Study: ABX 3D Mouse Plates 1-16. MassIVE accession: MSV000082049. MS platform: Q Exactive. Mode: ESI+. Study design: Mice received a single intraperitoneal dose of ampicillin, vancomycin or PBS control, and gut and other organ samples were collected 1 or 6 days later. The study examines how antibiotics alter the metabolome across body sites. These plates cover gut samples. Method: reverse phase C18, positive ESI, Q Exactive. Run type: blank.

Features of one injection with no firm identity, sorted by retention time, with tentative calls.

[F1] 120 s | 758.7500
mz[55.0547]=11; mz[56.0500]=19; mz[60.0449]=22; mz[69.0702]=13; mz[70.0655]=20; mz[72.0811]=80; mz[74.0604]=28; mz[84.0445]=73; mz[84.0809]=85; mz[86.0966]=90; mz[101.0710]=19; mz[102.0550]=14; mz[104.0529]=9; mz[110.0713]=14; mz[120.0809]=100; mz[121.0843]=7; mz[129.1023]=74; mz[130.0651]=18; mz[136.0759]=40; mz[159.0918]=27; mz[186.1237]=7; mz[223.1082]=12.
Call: Candidate ion formulas, none certain: C49H96N3O2+ 0.27. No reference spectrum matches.

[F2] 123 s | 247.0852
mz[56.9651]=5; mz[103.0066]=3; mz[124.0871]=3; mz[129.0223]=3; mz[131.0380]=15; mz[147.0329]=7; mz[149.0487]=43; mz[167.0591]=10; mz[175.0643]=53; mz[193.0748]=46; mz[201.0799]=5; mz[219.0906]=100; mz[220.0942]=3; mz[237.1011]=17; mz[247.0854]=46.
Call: Reads as calcium adduct ion (CaC9H19O5+).

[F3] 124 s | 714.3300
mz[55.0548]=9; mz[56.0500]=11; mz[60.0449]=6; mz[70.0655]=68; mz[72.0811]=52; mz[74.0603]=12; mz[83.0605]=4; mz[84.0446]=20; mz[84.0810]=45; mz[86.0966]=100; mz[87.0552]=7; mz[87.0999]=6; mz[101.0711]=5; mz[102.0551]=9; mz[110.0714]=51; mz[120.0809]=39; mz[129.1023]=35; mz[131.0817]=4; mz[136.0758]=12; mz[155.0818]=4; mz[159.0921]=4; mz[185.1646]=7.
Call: Formula: undetermined. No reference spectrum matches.

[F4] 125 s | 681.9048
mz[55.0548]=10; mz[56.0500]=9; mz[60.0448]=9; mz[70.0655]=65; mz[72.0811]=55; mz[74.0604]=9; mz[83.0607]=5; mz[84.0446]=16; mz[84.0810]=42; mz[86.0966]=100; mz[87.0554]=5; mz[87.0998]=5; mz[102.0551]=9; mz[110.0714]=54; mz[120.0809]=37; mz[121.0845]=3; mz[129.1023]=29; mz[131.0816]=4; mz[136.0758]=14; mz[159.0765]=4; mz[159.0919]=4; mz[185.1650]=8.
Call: Formula: undetermined. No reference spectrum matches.

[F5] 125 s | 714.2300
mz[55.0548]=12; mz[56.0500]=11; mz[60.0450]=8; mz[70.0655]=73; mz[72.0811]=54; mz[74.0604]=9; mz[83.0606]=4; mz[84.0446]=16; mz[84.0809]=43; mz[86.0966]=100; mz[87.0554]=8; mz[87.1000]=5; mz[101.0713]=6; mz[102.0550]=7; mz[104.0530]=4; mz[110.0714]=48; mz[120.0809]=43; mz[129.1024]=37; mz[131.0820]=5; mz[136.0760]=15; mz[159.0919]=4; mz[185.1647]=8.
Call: Candidate ion formulas, none certain: C37H36N3O12+ 0.10. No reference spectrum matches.

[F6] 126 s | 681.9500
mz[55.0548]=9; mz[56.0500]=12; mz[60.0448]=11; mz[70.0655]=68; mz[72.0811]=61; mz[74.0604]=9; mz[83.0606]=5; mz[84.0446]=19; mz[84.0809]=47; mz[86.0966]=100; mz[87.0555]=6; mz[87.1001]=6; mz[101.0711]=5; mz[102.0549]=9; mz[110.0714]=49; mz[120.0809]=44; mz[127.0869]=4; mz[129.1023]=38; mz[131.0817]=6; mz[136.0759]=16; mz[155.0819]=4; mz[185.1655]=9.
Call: Formula: undetermined. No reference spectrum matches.

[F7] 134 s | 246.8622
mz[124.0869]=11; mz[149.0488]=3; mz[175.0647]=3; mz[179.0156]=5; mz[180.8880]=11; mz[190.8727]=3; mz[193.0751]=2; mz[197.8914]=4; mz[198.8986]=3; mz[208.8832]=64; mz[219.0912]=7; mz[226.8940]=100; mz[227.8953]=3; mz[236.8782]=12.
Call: Likely inorganic or metal-containing ion.

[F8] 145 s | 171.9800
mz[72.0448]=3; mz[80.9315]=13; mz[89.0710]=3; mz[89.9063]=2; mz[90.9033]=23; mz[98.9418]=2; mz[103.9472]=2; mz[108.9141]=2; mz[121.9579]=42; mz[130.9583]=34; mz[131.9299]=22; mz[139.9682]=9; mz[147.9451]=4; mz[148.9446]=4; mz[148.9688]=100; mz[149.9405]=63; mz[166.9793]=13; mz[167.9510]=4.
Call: Likely inorganic or metal-containing ion.

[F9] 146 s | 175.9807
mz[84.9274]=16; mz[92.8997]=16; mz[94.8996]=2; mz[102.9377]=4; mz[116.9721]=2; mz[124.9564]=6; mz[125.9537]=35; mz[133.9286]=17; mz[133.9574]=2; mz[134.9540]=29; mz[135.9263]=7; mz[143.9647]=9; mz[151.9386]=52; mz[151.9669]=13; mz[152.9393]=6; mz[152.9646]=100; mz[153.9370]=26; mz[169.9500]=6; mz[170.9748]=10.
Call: Likely inorganic or metal-containing ion.

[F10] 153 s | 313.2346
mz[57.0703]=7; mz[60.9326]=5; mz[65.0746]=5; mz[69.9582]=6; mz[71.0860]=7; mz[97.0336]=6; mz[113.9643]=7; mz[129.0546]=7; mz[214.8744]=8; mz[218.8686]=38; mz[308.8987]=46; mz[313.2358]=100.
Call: Ion formula probably C16H34NaO4+. This ion alone may not settle the call.

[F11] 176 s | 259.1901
mz[51.9927]=4; mz[55.0547]=8 (C4H7+); mz[57.0705]=17 (C4H9+); mz[62.9180]=4; mz[69.0071]=4; mz[71.0858]=20 (C5H11+); mz[83.0492]=6 (C5H7O+); mz[101.0599]=61 (C5H9O2+); mz[111.0444]=63 (C6H7O2+); mz[115.0666]=5; mz[129.0547]=88 (C6H9O3+); mz[147.0654]=100 (C6H11O4+).
Call: Likely Mono(2-ethylhexyl) adipate, CCCCC(CC)COC(=O)CCCCC(=O)O or a close isomer (C14H26O4, [M+H]+). Class: Fatty Acyls.
Structure candidates for C14H26O4 [M+H]+, most likely first: 0.20 Mono(2-ethylhexyl) adipate, CCCCC(CC)COC(=O)CCCCC(=O)O; 0.04 Diisobutyl adipate, CC(C)COC(=O)CCCCC(=O)OCC(C)C; 0.76 other

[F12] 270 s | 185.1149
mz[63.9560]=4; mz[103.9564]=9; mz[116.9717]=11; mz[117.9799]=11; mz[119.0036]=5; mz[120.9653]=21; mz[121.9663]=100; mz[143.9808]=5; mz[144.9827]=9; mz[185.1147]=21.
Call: Likely inorganic or metal-containing ion.

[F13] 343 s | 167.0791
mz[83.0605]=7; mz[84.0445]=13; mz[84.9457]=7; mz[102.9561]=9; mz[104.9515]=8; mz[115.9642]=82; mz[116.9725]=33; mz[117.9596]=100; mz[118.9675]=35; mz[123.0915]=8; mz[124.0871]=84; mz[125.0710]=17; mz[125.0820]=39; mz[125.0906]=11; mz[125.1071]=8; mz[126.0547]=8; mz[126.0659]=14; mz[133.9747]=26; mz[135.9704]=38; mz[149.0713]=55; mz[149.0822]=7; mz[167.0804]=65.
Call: Formula: undetermined. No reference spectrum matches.

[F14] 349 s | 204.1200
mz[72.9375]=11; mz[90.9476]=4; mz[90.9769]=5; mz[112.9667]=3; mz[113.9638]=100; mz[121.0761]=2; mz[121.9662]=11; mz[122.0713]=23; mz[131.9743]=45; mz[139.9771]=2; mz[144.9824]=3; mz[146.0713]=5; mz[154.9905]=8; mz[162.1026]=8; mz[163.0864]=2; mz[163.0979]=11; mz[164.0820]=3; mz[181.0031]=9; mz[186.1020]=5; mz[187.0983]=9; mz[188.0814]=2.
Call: Formula: undetermined. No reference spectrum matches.

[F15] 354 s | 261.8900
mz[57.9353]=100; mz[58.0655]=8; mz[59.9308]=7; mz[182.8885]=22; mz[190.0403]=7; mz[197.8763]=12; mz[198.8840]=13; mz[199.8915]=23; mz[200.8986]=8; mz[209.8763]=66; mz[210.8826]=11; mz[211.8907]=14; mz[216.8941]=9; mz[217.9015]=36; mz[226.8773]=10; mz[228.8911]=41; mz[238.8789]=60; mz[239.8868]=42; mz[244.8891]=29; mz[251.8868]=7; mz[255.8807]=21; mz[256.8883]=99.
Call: Likely inorganic or metal-containing ion.

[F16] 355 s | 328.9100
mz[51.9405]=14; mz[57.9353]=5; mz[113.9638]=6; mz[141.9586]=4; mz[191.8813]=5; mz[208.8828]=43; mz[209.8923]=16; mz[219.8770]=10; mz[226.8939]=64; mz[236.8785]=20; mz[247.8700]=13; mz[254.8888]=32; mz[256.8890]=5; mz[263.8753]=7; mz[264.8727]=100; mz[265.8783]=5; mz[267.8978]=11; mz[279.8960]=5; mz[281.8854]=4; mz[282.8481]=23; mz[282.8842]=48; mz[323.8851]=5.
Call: Likely inorganic or metal-containing ion.

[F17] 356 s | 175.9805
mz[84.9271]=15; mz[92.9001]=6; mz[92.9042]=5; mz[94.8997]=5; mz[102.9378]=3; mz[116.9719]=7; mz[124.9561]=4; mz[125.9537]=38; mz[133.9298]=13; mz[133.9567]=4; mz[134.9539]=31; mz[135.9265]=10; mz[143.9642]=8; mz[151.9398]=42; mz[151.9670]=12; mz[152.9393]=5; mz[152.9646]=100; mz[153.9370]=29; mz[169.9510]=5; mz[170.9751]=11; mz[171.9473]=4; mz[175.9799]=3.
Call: Likely inorganic or metal-containing ion.

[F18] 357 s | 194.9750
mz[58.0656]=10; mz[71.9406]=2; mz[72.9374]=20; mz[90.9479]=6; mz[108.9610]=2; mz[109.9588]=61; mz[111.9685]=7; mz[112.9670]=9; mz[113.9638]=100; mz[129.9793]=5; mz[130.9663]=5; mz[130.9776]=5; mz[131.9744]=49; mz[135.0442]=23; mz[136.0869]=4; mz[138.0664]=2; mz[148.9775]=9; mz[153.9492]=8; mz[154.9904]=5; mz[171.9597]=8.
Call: Likely inorganic or metal-containing ion.

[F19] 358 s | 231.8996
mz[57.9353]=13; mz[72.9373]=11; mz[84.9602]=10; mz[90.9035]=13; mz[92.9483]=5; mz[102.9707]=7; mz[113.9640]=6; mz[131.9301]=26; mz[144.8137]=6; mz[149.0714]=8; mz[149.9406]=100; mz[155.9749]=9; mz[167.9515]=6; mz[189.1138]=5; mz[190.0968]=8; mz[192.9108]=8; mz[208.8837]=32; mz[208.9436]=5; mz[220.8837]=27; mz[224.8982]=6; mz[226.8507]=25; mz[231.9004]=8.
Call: Likely inorganic or metal-containing ion.

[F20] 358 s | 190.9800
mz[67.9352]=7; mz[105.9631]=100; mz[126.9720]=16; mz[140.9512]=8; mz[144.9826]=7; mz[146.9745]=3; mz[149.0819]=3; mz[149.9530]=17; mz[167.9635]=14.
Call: Likely inorganic or metal-containing ion.

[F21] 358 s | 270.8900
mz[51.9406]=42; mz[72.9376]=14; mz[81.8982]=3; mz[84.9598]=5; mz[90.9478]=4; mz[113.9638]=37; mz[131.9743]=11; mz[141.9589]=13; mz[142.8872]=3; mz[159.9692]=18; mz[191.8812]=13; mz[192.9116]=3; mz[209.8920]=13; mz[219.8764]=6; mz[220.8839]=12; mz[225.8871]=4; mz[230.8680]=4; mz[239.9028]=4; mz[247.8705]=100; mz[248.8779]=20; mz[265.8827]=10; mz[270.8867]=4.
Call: Likely inorganic or metal-containing ion.

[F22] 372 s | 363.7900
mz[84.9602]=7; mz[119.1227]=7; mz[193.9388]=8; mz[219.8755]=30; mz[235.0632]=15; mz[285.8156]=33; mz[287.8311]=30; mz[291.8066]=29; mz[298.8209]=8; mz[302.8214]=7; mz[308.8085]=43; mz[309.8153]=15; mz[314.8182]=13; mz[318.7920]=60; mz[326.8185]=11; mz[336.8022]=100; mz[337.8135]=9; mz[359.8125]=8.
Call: Likely inorganic or metal-containing ion.
